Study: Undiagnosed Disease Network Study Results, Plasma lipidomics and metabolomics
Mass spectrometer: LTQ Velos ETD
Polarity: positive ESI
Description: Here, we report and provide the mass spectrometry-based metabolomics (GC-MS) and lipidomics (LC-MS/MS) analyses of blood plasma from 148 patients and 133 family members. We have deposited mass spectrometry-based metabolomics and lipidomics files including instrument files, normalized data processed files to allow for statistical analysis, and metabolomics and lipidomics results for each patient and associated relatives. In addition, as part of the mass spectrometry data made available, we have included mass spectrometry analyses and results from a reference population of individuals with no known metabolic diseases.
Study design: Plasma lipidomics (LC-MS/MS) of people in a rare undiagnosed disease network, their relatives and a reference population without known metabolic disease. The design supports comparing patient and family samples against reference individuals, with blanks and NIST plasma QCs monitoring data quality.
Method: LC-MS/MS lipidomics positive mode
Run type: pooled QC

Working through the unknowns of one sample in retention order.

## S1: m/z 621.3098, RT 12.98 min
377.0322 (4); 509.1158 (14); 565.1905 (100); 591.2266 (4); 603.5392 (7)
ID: The ion is C33H51O7P2+. This scan alone may not settle the call. Some main peaks are unassigned, so the spectrum may be mixed.

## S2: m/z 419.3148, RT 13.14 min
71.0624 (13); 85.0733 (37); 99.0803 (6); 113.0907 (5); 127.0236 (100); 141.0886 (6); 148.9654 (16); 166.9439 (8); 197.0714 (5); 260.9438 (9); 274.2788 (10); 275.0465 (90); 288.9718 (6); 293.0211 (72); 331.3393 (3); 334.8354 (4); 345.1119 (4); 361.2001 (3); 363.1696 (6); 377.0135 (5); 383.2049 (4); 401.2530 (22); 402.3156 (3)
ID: The ion is C26H43O4+. This scan alone may not settle the call. Some main peaks are unassigned, so the spectrum may be mixed.

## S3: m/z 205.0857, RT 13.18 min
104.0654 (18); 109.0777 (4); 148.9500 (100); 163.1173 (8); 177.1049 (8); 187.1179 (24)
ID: Tentative composition C12H13O3+. This scan alone may not settle the call. Some main peaks are unassigned, so the spectrum may be mixed.

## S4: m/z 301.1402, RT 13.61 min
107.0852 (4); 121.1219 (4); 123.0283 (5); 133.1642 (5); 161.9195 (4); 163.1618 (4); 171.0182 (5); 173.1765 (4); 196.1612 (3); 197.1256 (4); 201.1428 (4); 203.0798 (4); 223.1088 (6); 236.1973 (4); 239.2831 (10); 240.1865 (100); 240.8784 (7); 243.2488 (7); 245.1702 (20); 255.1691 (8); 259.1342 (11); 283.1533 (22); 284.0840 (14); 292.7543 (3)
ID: Tentative composition C16H22NaO4+. This scan alone may not settle the call.

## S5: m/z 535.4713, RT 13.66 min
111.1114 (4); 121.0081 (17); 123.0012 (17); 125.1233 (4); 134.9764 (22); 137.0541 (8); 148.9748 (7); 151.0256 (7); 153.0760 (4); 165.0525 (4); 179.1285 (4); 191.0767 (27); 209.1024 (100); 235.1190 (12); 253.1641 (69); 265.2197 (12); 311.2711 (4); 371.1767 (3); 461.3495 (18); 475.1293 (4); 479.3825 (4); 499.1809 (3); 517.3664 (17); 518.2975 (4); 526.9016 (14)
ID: The ion is C34H63O4+. This scan alone may not settle the call. Some main peaks are unassigned, so the spectrum may be mixed.

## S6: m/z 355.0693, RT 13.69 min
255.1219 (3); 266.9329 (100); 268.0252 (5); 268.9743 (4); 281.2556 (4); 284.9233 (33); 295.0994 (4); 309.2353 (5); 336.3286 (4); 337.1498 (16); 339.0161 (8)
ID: Reads as siloxane background ion. This scan alone may not settle the call. (p = 0.93)

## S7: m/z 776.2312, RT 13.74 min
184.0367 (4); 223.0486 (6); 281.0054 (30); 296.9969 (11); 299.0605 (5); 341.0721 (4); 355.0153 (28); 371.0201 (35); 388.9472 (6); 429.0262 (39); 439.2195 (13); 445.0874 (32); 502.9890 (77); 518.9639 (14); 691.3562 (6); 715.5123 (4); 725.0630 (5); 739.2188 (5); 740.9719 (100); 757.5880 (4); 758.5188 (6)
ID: Reads as siloxane background ion. This scan alone may not settle the call. (p = 0.93)

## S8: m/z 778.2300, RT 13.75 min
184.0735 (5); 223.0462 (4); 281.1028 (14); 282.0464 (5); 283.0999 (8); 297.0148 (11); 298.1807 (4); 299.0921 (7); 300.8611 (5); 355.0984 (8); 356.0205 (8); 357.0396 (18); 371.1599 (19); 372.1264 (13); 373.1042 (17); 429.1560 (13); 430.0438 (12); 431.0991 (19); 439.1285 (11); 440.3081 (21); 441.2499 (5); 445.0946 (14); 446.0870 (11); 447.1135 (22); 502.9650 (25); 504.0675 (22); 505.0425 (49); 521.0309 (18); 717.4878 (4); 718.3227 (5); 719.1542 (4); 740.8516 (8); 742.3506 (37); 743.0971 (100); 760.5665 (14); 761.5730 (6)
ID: Reads as siloxane background ion. This scan alone may not settle the call. (p = 0.93)

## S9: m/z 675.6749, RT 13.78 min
95.0855 (9) <C7H11+>; 97.1012 (14) <C7H13+>; 109.1008 (7) <C8H13+>; 111.1170 (9) <C8H15+>; 111.8679 (5); 114.0916 (8) <C6H12NO+>; 123.1176 (6) <C9H15+>; 128.1068 (6) <C7H14NO+>; 128.1201 (5); 135.1170 (11) <C10H15+>; 142.1226 (9) <C8H16NO+>; 180.8515 (5); 183.9590 (6); 184.0734 (6); 185.9200 (4); 194.8215 (5); 303.3045 (30) <C22H39+>; 321.3150 (37) <C22H41O+>; 338.3413 (100) <C22H44NO+>; 588.4601 (5); 620.2335 (6)
ID: Likely the lipid FA 22:1 amide (C22H43NO, [2M+H]+). Another ion of the same compound would help confirm this. (p = 0.89)

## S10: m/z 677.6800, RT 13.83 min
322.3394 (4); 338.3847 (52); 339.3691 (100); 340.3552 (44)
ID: Tentative composition C44H87N2O2+. What was isolated is the M+2 isotope of that ion.

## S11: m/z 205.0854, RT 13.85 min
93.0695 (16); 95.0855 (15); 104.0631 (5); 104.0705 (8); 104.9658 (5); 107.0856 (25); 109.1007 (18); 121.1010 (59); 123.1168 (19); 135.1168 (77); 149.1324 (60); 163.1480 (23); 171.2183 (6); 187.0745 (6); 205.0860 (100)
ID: The ion is C12H13O3+.

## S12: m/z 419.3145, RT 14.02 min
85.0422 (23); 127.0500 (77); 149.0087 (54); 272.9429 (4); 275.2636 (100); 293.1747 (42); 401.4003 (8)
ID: The ion is C26H43O4+. This scan alone may not settle the call. Some main peaks are unassigned, so the spectrum may be mixed.

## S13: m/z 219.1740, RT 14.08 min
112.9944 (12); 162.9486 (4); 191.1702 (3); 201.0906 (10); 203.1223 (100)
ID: Tentative composition C15H23O+. This scan alone may not settle the call. Some main peaks are unassigned, so the spectrum may be mixed.

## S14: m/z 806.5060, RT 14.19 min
241.1620 (10); 370.1425 (53); 371.1627 (4); 588.2831 (100); 589.3595 (16) <C34H50N2NaO5+>
ID: Ion C48H69N3NaO6+, likely [M+Na]+ of C48H69N3O6; structure open. This scan alone may not settle the call. (p = 0.75).
Structure candidates for C48H69N3O6 [M+Na]+, most likely first: Irganox 3114, CC(C)(C)c1cc(Cn2c(=O)n(Cc3cc(C(C)(C)C)c(O)c(C(C)(C)C)c3)c(=O)n(Cc3cc(C(C)(C)C)c(O)c(C(C)(C)C)c3)c2=O)cc(C(C)(C)C)c1O, p=30%; none of these, p=70%

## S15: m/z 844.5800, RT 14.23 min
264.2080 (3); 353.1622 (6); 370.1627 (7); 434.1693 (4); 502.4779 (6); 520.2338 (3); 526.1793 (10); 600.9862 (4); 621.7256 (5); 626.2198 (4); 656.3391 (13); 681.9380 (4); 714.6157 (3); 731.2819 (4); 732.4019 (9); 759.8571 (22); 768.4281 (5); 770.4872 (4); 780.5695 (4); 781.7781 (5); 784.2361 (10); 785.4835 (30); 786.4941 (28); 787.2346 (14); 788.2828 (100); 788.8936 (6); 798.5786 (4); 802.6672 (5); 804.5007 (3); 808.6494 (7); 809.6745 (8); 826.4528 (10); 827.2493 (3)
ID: Tentative composition C49H83NO8P+. This scan alone may not settle the call. Some main peaks are unassigned, so the spectrum may be mixed.

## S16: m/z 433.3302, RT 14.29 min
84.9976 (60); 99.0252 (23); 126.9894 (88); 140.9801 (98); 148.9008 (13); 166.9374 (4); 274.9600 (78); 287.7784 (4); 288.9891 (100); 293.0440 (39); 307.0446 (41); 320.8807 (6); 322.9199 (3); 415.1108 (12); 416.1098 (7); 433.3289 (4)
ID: Tentative composition C27H45O4+. This scan alone may not settle the call. Some main peaks are unassigned, so the spectrum may be mixed.
